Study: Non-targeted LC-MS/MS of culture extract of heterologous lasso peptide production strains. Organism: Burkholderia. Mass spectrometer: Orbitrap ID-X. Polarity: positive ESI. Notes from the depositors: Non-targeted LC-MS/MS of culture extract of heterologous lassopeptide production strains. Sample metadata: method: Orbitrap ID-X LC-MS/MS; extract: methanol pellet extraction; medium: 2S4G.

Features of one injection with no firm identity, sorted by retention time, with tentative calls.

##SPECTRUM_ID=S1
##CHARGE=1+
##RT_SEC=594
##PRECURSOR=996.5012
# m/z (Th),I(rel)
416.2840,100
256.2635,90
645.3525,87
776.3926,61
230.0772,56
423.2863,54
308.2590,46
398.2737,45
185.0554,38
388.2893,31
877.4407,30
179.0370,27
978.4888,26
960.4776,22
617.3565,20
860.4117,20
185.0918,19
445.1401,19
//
Precursor loses H2O to 978.4888, 2 H2O to 960.4776.

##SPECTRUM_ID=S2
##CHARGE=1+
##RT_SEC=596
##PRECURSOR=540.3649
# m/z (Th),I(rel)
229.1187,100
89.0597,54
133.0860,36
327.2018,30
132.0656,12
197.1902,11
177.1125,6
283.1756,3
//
Tentative formulas, best first: C28H50N3O7+ (89% of fragment height). If right, neutral C28H49N3O7, [M+H]+. Assuming C28H50N3O7+: main product ions: 229.1187 C10H17N2O4+, 197.1902 C13H25O+, 132.0656 C5H10NO3+.

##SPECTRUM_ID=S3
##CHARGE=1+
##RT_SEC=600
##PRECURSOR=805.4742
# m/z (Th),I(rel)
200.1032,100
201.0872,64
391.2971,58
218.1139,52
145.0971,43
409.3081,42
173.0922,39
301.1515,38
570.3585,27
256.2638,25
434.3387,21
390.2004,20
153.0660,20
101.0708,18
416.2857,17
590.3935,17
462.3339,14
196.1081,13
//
Small ions: 173.0922 C7H13N2O3+, 153.0660 C7H9N2O2+, 145.0971 C6H13N2O2+, 101.0708 C4H9N2O+.

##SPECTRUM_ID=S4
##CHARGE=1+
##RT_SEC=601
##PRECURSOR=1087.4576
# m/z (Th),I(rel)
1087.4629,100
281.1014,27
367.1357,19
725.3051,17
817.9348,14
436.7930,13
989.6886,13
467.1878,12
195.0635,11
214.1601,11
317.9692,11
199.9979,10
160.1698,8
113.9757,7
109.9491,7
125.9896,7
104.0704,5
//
Small ions: 160.1698 C9H22NO+, 104.0704 C4H10NO2+.

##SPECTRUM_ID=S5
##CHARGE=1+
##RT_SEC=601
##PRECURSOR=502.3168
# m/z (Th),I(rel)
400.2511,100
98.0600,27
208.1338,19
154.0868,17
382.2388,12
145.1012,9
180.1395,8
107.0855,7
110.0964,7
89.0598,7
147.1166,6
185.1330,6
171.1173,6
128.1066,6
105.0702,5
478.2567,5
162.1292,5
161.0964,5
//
Ion C29H44NO6+, likely [M+H]+ of C29H43NO6; structure open.

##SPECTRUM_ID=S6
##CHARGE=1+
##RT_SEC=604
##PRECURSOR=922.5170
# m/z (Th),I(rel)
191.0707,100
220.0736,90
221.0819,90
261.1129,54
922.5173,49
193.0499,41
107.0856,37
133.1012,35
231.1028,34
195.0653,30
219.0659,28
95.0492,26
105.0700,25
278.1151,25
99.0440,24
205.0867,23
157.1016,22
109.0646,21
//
Small ions: 157.1016 C12H13+, 133.1012 C10H13+, 109.0646 C7H9O+, 107.0856 C8H11+, 105.0700 C8H9+, 99.0440 C5H7O2+, 95.0492 C6H7O+.

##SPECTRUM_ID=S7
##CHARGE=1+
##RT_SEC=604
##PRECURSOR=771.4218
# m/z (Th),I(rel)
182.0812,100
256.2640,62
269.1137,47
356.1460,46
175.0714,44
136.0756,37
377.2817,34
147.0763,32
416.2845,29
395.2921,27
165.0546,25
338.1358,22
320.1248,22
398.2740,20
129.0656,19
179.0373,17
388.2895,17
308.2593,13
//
Small ions: 147.0763 C5H11N2O3+, 136.0756 C8H10NO+, 129.0656 C5H9N2O2+.

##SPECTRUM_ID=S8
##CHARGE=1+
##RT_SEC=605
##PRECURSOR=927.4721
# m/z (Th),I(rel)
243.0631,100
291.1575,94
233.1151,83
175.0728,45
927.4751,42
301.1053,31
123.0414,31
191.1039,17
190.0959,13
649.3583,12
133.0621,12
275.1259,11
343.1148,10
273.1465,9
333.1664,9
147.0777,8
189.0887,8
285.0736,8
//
Tentative composition C48H72NaO16+. Estimated probability 0.58.
Peak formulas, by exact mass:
  927.4751 precursor
  343.1148 C17H20NaO6+
  333.1664 C17H26NaO5+
  301.1053 C15H18NaO5+
  291.1575 C15H24NaO4+
  285.0736 C14H14NaO5+
  275.1259 C14H20NaO4+
  273.1465 C15H22NaO3+
  243.0631 C12H12NaO4+
  233.1151 C12H18NaO3+
  191.1039 C10H16NaO2+
  189.0887 C10H14NaO2+
  175.0728 C9H12NaO2+
  147.0777 C8H12NaO+
  133.0621 C7H10NaO+
  123.0414 C5H8NaO2+

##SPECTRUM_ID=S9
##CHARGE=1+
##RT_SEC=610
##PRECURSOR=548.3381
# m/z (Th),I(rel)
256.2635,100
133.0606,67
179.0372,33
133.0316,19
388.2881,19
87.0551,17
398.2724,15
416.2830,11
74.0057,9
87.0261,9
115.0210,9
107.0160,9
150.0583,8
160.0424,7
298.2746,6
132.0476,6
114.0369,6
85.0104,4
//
Tentative composition C26H50N3O7S+. Estimated probability 0.77.
Peak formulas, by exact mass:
  416.2830 C22H42NO4S+
  398.2724 C22H40NO3S+
  388.2881 C21H42NO3S+
  298.2746 C18H36NO2+
  256.2635 C16H34NO+
  179.0372 C6H11O4S+
  160.0424 C6H10NO2S+
  150.0583 C5H12NO2S+
  133.0606 C4H9N2O3+
  133.0316 C5H9O2S+
  132.0476 C5H10NOS+
  115.0210 C5H7OS+
  114.0369 C5H8NS+
  107.0160 C3H7O2S+
  87.0551 C3H7N2O+
  87.0261 C4H7S+
  74.0057 C2H4NS+

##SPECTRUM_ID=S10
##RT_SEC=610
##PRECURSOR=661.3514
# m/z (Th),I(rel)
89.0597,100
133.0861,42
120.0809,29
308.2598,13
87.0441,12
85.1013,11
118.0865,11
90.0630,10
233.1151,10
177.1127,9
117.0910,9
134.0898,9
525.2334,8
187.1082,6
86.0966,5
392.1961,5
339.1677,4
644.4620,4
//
Small ions: 133.0861 C6H13O3+, 120.0809 C8H10N+, 118.0865 C5H12NO2+, 117.0910 C6H13O2+, 89.0597 C4H9O2+, 87.0441 C4H7O2+, 85.1013 C6H13+.

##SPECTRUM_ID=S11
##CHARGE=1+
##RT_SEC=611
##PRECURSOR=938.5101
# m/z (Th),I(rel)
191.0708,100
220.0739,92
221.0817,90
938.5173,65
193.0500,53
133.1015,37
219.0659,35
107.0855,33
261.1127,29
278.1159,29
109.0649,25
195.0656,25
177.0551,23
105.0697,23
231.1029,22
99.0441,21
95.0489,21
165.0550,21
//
Small ions: 133.1015 C10H13+, 109.0649 C7H9O+, 107.0855 C8H11+, 105.0697 C8H9+, 99.0441 C5H7O2+, 95.0489 C6H7O+.

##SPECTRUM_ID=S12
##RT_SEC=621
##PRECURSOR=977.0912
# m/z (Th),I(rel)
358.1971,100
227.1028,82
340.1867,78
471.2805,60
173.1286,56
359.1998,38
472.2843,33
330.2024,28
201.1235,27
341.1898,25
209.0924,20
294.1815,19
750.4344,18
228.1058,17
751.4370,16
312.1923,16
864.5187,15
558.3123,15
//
Small ions: 173.1286 C8H17N2O2+.

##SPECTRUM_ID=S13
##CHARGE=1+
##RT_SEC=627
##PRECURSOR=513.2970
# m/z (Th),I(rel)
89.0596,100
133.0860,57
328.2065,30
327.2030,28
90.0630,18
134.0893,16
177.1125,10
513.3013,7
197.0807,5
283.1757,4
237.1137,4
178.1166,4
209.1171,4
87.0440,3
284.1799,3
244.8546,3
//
Tentative composition C29H41N2O6+. This ion alone may not settle the call. Estimated probability 0.85.
Peak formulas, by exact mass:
  513.3013 precursor
  327.2030 C17H29NO5+•
  197.0807 C10H13O4+

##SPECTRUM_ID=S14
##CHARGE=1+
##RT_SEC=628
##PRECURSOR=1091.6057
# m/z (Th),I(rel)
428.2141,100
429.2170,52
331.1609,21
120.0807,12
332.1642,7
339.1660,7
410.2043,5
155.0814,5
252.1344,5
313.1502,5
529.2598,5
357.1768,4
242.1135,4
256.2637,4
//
Small ions: 155.0814 C7H11N2O2+, 120.0807 C8H10N+.

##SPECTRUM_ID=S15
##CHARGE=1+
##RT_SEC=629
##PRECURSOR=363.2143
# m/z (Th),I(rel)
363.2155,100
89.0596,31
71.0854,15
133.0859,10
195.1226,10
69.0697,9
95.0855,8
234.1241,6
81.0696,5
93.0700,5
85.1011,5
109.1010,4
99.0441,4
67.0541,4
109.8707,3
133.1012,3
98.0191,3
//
Small ions: 133.1012 C10H13+, 133.0859 C6H13O3+, 109.1010 C8H13+, 99.0441 C5H7O2+, 95.0855 C7H11+, 93.0700 C7H9+, 89.0596 C4H9O2+, 85.1011 C6H13+, 81.0696 C6H9+, 71.0854 C5H11+, 69.0697 C5H9+, 67.0541 C5H7+. Tentative formulas, best first: C16H31N2O7+ (86% of fragment height); C19H32NaO5+ (86% of fragment height).
